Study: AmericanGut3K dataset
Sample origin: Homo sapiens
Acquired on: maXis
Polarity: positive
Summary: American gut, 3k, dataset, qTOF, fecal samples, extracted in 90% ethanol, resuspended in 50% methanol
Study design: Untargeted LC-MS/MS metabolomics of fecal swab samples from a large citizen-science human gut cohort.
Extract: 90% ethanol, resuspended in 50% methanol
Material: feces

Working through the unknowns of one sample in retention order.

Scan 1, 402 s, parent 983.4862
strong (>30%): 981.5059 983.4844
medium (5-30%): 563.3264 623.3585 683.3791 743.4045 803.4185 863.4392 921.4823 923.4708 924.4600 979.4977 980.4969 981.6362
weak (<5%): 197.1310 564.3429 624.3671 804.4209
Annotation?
Precursor loses C6H12O6 to 803.4185. Best ion formula, uncertain: C47H76NaO20+. This scan alone may not settle the call.

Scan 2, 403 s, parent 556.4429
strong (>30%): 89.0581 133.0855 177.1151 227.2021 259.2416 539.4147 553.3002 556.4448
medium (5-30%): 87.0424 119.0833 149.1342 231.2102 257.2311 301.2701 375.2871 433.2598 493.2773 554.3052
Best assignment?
Precursor loses NH3 to 539.4147. Best ion formula, uncertain: C28H62NO9+.

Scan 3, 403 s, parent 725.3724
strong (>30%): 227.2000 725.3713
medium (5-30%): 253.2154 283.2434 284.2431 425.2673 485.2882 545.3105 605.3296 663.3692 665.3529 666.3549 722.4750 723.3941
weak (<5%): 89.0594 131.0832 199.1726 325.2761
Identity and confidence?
Precursor loses C2H4O2 to 665.3529, C6H12O6 to 545.3105. Best ion formula, uncertain: C35H58NaO14+. This scan alone may not settle the call. (p = 0.71)

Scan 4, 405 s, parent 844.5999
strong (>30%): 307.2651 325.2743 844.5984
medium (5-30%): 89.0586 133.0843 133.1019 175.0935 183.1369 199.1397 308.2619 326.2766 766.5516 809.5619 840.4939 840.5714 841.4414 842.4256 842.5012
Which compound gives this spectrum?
Precursor loses C6H6 to 766.5516. Best ion formula, uncertain: C42H86NO15+. This ion alone may not settle the call.

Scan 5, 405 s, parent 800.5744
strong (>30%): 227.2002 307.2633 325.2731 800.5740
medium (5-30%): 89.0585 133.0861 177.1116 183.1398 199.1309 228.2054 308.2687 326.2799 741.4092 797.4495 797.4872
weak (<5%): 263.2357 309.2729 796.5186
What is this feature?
Best ion formula, uncertain: C48H79O9+. What was isolated is the M+1 isotope of that ion. (p = 0.61)

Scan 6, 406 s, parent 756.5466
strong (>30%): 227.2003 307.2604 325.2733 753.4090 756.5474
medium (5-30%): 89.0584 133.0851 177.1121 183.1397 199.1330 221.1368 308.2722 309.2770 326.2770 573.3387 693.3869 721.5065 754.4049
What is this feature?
Precursor loses H2O + NH3 to 721.5065. C38H78NO13+; most likely C38H74O13 as [M+NH4]+. No structure assigned. (p = 0.78).
Candidates for C38H74O13 [M+NH4]+, with the chance of each: 0.17 CCCCCCC(O)CC=CCCCCCCCC(=O)OCCOCCOCCOCCOCCOCCOCCOCCOCCOCCO (in silico); 0.83 something else

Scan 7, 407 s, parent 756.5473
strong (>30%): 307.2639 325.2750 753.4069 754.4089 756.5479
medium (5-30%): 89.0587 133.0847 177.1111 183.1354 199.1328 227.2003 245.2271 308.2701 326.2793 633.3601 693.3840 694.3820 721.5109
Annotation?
Precursor loses H2O + NH3 to 721.5109. Best ion formula, uncertain: C38H78NO13+. (p = 0.80)

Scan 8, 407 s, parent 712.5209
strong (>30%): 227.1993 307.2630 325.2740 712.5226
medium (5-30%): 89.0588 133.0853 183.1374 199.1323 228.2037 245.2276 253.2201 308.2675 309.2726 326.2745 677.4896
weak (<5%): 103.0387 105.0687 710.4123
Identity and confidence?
C36H74NO12+; most likely C36H70O12 as [M+NH4]+. No structure assigned. (p = 0.73).
Candidates for C36H70O12 [M+NH4]+, with the chance of each: 0.16 CCCCCCC(O)CC=CCCCCCCCC(=O)OCCOCCOCCOCCOCCOCCOCCOCCOCCO (in silico); 0.84 something else
